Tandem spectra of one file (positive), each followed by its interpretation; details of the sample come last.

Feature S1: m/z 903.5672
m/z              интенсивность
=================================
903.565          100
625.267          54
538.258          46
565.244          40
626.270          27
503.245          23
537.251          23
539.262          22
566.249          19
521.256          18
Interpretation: [M+H]+ of C55H74N4O7; a weak lead is C=Cc1c(C)c2cc3nc(c4c5nc(cc6[nH]c(cc1[nH]2)c(C)c6CC)C(C)=C5C(=O)OC4(O)C(=O)OC)C(CCC(=O)OCC=C(C)CCCC(C)CCCC(C)CCCC(C)C)C3C or something close to it. A better scan would help confirm this. Confidence 0.57. Retention 61 s.
Fragment ions: 537.251: C32H33N4O4+ | 565.244: C33H33N4O5+ | 625.267: C35H37N4O7+ | 626.270: C35H38N4O7+• | 903.565: C55H75N4O7+ precursor
Chance of each structure for C55H74N4O7 [M+H]+: C=Cc1c(C)c2cc3nc(c4c5nc(cc6[nH]c(cc1[nH]2)c(C)c6CC)C(C)=C5C(=O)OC4(O)C(=O)OC)C(CCC(=O)OCC=C(C)CCCC(C)CCCC(C)CCCC(C)C)C3C, p=57% | none of these, p=43%

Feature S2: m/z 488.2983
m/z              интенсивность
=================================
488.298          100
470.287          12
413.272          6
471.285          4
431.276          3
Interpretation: Likely formula C26H43NO6 ([M+Na]+, ion C26H43NNaO6+). Class: Steroids and steroid derivatives. Confidence 0.84. Retention 181 s.
Fragment ions: 470.287: C26H41NNaO5+ (H2O lost) | 488.298: C26H43NNaO6+ precursor
Chance of each structure for C26H43NO6 [M+Na]+: CC(CCC(=O)NCC(=O)O)C1CCC2C3CC(O)C4CC(O)CCC4(C)C3CC(O)C12C, p=26% | glycohyocholic acid, CC(CCC(=O)NCC(=O)O)C1CCC2C3C(O)C(O)C4CC(O)CCC4(C)C3CCC12C, p=8% | CNC(=O)OC1CCC2(C)C(C1)CC(O)C1C2CC(O)C2(C)C(C(C)CCC(=O)O)CCC12, p=6% | CC(CCC(=O)NCC(=O)O)C1CCC2C3(O)CCC4CC(O)CCC4(C)C3CC(O)C12C, p=5% | none of these, p=55%

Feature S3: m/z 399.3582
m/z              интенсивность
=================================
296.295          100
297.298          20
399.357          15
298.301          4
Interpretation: Likely pendecamaine, CCCCCCCCCCCCCCCC(=O)NCCC[N+](C)(C)CC(=O)[O-] or a close isomer (C23H46N2O3, [M+H]+). Class: Carboxylic acids and derivatives. Confidence 0.80. Retention 298 s.
Fragment ions: 296.295: C19H38NO+ | 399.357: C23H47N2O3+ precursor
Chance of each structure for C23H46N2O3 [M+H]+: pendecamaine, CCCCCCCCCCCCCCCC(=O)NCCC[N+](C)(C)CC(=O)[O-], p=80% | none of these, p=20%

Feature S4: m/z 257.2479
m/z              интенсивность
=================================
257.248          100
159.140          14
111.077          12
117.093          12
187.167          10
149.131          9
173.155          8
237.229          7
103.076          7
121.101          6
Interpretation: Ion formula C16H33O2+; adduct and structure open. Retention 521 s.

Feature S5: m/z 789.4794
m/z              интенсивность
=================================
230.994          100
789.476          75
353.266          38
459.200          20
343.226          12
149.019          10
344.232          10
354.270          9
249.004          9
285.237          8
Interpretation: Tentatively the lipid SQDG 30:0 (C39H74O12S, [M+Na]+). Confidence 0.51. Retention 543 s.
Fragment ions: 459.200: C20H36NaO8S+ | 789.476: C39H74NaO12S+ precursor

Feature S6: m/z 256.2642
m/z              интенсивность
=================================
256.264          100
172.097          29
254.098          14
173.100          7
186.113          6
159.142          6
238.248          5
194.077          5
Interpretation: Ion formula probably C16H34NO+. Retention 553 s.

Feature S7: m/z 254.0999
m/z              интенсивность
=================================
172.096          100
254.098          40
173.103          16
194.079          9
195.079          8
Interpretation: Likely formula C10H17NO5 ([M+Na]+, ion C10H17NNaO5+). Class: Carboxylic acids and derivatives. Confidence 0.78. Retention 556 s.
Fragment ions: 172.096: C8H14NO3+ (C2H3NaO2 lost) | 194.079: C8H13NNaO3+ (C2H4O2 lost) | 254.098: C10H17NNaO5+ precursor
Chance of each structure for C10H17NO5 [M+Na]+: 2-[acetyl(2-acetyloxyethyl)amino]ethyl acetate, CC(=O)OCCN(CCOC(C)=O)C(C)=O, p=23% | CC(=O)OC1CN2CCC(O)C2C(O)C1O, p=7% | (2-acetamido-3-acetyloxy-2-methylpropyl) acetate, CC(=O)NC(C)(COC(C)=O)COC(C)=O, p=5% | CC(=O)OC1CCN2CC(O)C(O)C(O)C12, p=4% | none of these, p=61%

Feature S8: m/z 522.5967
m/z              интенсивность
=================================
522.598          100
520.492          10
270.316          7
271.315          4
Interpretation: Ion formula C36H76N+; adduct and structure open. Retention 592 s.

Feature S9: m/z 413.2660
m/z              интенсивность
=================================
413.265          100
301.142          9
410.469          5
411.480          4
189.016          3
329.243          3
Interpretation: [M+Na]+ of C24H38O4; a weak lead is Diisooctyl phthalate, CC(C)CCCCCOC(=O)c1ccccc1C(=O)OCCCCCC(C)C or something close to it. Class: Benzene and substituted derivatives. Confidence 0.52. Retention 598 s.
Fragment ions: 189.016: C8H6NaO4+ | 301.142: C16H22NaO4+ | 329.243: C20H34NaO2+ (C4H4O2 lost) | 413.265: C24H38NaO4+ precursor
Chance of each structure for C24H38O4 [M+Na]+: Dioctyl Phthalate, CCCCCCCCOC(=O)c1ccccc1C(=O)OCCCCCCCC, p=30% | Diisooctyl phthalate, CC(C)CCCCCOC(=O)c1ccccc1C(=O)OCCCCCC(C)C, p=8% | bis(2-methylheptyl) benzene-1,2-dicarboxylate, CCCCCC(C)COC(=O)c1ccccc1C(=O)OCC(C)CCCCC, p=4% | CCCCCCC(C)OC(=O)c1ccccc1C(=O)OC(C)CCCCCC, p=4% | none of these, p=54%

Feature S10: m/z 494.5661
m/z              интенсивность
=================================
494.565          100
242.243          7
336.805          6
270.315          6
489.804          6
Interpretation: Ion formula probably C34H72N+. Retention 613 s.

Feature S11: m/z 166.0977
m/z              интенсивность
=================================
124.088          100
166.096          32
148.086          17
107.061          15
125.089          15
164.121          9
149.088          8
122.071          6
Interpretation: Likely formula C8H11N3O ([M+H]+, ion C8H12N3O+). Retention 641 s.

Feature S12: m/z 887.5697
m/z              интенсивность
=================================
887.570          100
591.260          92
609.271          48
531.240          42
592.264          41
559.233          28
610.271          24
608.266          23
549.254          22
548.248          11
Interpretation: Ion formula probably C55H75N4O6+. A better scan would help confirm this. Confidence 0.75. Retention 651 s.
Fragment ions: 531.240: C33H31N4O3+ | 549.254: C35H35NO5+• | 559.233: C34H31N4O4+ | 591.260: C35H35N4O5+ | 608.266: C35H36N4O6+• | 609.271: C35H37N4O6+ | 887.570: C55H75N4O6+ precursor
Chance of each structure for C55H74N4O6 [M+H]+: Bacteriochlorophyll B, CC=C1c2cc3[nH]c4c(c3C)C(=O)C(C(=O)OC)c4c3nc(cc4[nH]c(cc(n2)C1C)c(C(C)=O)c4C)C(C)C3CCC(=O)OCC=C(C)CCCC(C)CCCC(C)CCCC(C)C, p=15% | none of these, p=85%

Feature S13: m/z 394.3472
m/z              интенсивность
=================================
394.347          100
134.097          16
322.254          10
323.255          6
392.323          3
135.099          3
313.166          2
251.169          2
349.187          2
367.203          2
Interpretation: Tentatively DODPA, CC(C)(C)CC(C)(C)c1ccc(Nc2ccc(C(C)(C)CC(C)(C)C)cc2)cc1 (C28H43N, [M+H]+). Class: Benzene and substituted derivatives. A better scan would help confirm this. Confidence 0.55. Retention 659 s.
Fragment ions: 134.097: C9H12N+ | 322.254: C23H32N+ (C5H12 lost) | 394.347: C28H44N+ precursor
Chance of each structure for C28H43N [M+H]+: DODPA, CC(C)(C)CC(C)(C)c1ccc(Nc2ccc(C(C)(C)CC(C)(C)C)cc2)cc1, p=55% | CCC(C)CC(C)(C)c1ccc(Nc2ccc(C(C)(C)CC(C)(C)C)cc2)cc1, p=13% | CC(C)CCC(C)(C)c1ccc(Nc2ccc(C(C)(C)CC(C)(C)C)cc2)cc1, p=3% | none of these, p=29%

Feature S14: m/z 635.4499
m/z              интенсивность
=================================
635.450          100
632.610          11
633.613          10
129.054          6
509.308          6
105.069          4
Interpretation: Ion formula C35H64NaO8+; adduct and structure open. A better scan would help confirm this. Retention 662 s.

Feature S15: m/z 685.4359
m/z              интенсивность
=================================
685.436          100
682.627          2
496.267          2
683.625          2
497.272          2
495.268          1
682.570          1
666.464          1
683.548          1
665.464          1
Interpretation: Ion formula probably C42H63NaO4P+. Another ion of the same compound would help confirm this. Retention 670 s.

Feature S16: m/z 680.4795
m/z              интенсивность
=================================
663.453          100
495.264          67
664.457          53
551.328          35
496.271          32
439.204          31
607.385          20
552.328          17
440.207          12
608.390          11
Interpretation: Likely Tris(2,4-di-tert-butylphenyl)phosphate, CC(C)(C)c1ccc(OP(=O)(Oc2ccc(C(C)(C)C)cc2C(C)(C)C)Oc2ccc(C(C)(C)C)cc2C(C)(C)C)c(C(C)(C)C)c1 (C42H63O4P, [M+NH4]+). Class: Organic phosphoric acids and derivatives. Confidence 0.79. Retention 671 s.
Fragment ions: 439.204: C26H32O4P+ | 495.264: C30H40O4P+ | 496.271: C30H41O4P+• | 551.328: C34H48O4P+ | 608.390: C37H55NO4P+ (C5H12 lost) | 663.453: C42H64O4P+ (NH3 lost) | 664.457: C42H65O4P+•
Chance of each structure for C42H63O4P [M+NH4]+: Tris(2,4-di-tert-butylphenyl)phosphate, CC(C)(C)c1ccc(OP(=O)(Oc2ccc(C(C)(C)C)cc2C(C)(C)C)Oc2ccc(C(C)(C)C)cc2C(C)(C)C)c(C(C)(C)C)c1, p=79% | none of these, p=21%

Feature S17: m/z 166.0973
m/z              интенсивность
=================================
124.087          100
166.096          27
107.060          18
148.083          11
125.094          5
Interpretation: Ion formula probably C8H12N3O+. Confidence 0.65. Retention 673 s.
Fragment ions: 107.060: C6H7N2+ (C2H5NO lost) | 124.087: C6H10N3+ (C2H2O lost) | 166.096: C8H12N3O+ precursor
Chance of each structure for C8H11N3O [M+H]+: N-(4,6-dimethylpyrimidin-2-yl)acetamide, CC(=O)Nc1nc(C)cc(C)n1, p=5% | N-(2,4-diaminophenyl)acetamide, CC(=O)Nc1ccc(N)cc1N, p=5% | none of these, p=90%

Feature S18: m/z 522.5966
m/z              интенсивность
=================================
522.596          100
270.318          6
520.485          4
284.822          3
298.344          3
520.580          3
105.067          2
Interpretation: Ion formula C36H76N+; adduct and structure open. A better scan would help confirm this. Retention 689 s.

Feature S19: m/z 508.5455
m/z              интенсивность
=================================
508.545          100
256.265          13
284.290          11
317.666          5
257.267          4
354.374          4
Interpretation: [M+H]+ of C34H69NO; a weak lead is N-octadecylhexadecanamide, CCCCCCCCCCCCCCCCCCNC(=O)CCCCCCCCCCCCCCC or something close to it. Retention 697 s.

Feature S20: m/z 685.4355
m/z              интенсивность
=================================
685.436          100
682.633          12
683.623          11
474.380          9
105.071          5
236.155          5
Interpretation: Ion formula probably C42H63NaO4P+. Another ion of the same compound would help confirm this. Retention 701 s.

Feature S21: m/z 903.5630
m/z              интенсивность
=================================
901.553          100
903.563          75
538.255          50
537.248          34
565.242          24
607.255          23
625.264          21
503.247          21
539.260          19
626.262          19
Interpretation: Likely formula C55H74N4O7 ([M+H]+, ion C55H75N4O7+). Class: Tetrapyrroles and derivatives. A better scan would help confirm this. Confidence 0.73. Retention 710 s.
Fragment ions: 503.247: C25H35N4O7+ | 537.248: C32H33N4O4+ | 565.242: C33H33N4O5+ | 607.255: C35H35N4O6+ | 625.264: C35H37N4O7+ | 903.563: C55H75N4O7+ precursor
Chance of each structure for C55H74N4O7 [M+H]+: C=Cc1c(C)c2cc3nc(c4c5nc(cc6[nH]c(cc1[nH]2)c(C)c6CC)C(C)=C5C(=O)OC4(O)C(=O)OC)C(CCC(=O)OCC=C(C)CCCC(C)CCCC(C)CCCC(C)C)C3C, p=38% | none of these, p=62%

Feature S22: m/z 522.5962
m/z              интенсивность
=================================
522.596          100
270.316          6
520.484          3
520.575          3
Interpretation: Ion formula C36H76N+; adduct and structure open. Retention 719 s.

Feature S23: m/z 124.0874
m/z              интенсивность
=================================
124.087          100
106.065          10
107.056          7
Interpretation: Ion formula probably C6H10N3+. A better scan would help confirm this. Retention 728 s.

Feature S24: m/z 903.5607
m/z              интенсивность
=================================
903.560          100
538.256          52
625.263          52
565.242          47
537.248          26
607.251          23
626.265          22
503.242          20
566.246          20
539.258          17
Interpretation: Likely formula C55H74N4O7 ([M+H]+, ion C55H75N4O7+). Class: Tetrapyrroles and derivatives. Confidence 0.72. Retention 740 s.
Fragment ions: 537.248: C32H33N4O4+ | 565.242: C33H33N4O5+ | 607.251: C35H35N4O6+ | 625.263: C35H37N4O7+ | 903.560: C55H75N4O7+ precursor
Chance of each structure for C55H74N4O7 [M+H]+: C=Cc1c(C)c2cc3nc(c4c5nc(cc6[nH]c(cc1[nH]2)c(C)c6CC)C(C)=C5C(=O)OC4(O)C(=O)OC)C(CCC(=O)OCC=C(C)CCCC(C)CCCC(C)CCCC(C)C)C3C, p=53% | none of these, p=47%

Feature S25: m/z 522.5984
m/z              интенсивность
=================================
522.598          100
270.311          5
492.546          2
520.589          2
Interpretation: Ion formula probably C36H76N+. A better scan would help confirm this. Retention 750 s.

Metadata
MS platform: maXis
Run type: blank
Title: Cyanobacteria Plate 32 33 34
Keywords: cyanobacterial extracts
